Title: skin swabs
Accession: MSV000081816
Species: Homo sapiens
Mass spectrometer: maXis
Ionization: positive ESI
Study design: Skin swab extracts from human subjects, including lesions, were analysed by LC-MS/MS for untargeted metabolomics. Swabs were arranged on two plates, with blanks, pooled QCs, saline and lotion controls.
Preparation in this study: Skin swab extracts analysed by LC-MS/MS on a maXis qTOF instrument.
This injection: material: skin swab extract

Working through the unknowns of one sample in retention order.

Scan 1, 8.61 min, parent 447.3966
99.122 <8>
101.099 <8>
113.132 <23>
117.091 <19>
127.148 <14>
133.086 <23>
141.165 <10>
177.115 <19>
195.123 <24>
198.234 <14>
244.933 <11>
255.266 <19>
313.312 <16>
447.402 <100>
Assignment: By mass alone: 141.165 C10H21+, 127.148 C9H19+, 113.132 C8H17+. No confident formula. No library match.

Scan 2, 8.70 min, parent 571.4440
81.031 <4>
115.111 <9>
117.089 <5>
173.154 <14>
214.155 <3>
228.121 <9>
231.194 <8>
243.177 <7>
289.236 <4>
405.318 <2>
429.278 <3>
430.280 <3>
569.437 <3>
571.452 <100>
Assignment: Candidate ion formulas, none certain: C35H59N2O4+ (score 0.21, explains 89%). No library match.

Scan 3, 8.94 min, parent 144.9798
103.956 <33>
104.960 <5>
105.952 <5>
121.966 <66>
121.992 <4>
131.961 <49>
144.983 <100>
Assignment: Reads as inorganic or metal-containing ion. A better scan would help confirm this.

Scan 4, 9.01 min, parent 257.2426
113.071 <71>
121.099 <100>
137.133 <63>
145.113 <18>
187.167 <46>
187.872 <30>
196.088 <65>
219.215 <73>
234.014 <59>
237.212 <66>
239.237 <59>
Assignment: No confident formula. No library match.

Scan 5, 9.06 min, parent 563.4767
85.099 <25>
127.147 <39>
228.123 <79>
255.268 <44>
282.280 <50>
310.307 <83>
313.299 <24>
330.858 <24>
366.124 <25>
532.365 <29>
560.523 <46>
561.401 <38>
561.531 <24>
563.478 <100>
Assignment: By mass alone: 127.147 C9H19+, 85.099 C6H13+. Candidate ion formulas, none certain: C34H63N2O4+ (score 0.14, explains 63%). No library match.

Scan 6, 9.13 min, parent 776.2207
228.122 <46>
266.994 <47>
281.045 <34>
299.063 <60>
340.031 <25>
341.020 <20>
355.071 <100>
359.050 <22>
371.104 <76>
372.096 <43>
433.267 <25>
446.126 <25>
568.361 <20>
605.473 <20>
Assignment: Reads as siloxane background ion. A better scan would help confirm this.

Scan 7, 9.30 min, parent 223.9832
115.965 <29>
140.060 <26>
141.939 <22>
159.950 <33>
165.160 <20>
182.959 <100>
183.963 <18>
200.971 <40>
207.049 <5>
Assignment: Reads as inorganic or metal-containing ion. A better scan would help confirm this.

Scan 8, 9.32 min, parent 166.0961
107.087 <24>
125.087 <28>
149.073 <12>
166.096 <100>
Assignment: Tentative composition C8H12N3O+. A better scan would help confirm this.

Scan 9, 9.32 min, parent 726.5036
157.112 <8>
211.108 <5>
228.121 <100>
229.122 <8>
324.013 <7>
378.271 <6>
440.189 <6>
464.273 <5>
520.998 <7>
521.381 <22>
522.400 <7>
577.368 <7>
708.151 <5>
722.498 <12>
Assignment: Candidate ion formulas, none certain: C38H74NNaO8P+ (score 0.27, explains 78%); C40H73NO8P+ (score 0.24, explains 74%). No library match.

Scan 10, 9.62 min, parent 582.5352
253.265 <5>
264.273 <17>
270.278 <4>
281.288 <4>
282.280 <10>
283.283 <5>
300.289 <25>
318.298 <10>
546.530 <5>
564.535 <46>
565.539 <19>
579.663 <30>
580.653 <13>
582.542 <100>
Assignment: No confident formula. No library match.

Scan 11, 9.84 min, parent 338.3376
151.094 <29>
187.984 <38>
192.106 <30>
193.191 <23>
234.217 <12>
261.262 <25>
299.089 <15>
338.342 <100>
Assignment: Tentative composition C22H44NO+. A better scan would help confirm this. Much of the strong signal is not assigned to this ion.

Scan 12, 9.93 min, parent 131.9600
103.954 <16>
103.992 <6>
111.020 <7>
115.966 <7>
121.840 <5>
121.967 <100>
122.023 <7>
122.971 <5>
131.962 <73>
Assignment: Reads as inorganic or metal-containing ion.

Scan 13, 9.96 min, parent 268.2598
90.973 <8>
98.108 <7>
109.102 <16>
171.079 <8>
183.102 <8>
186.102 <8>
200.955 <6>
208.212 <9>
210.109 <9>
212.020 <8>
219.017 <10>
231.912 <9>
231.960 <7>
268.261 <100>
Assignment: Tentative composition C17H34NO+. A better scan would help confirm this.

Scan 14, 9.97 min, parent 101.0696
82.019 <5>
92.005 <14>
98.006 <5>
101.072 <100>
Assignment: Ion formula C4H9N2O+; adduct and structure open. A better scan would help confirm this.

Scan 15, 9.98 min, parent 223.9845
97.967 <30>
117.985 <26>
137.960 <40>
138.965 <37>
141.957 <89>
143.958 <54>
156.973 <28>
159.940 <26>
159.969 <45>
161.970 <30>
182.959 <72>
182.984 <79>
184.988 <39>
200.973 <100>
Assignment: Reads as inorganic or metal-containing ion. A better scan would help confirm this.

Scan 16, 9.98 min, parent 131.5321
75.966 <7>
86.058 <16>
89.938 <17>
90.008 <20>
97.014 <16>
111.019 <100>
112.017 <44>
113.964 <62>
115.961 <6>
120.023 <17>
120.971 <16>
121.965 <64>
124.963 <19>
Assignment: Reads as inorganic or metal-containing ion. A better scan would help confirm this.

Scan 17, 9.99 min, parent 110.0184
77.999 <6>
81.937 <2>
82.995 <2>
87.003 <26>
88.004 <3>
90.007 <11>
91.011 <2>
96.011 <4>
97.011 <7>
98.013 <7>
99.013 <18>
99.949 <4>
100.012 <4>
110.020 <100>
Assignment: Probably not a sample metabolite as such: magnesium adduct ion, MgC2H7O2Na+.

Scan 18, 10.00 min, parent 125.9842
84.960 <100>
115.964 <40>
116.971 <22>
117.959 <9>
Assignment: Reads as inorganic or metal-containing ion.

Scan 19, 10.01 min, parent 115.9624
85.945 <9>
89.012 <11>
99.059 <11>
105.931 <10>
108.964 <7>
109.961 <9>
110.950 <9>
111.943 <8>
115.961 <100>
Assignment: Reads as inorganic or metal-containing ion. A better scan would help confirm this.
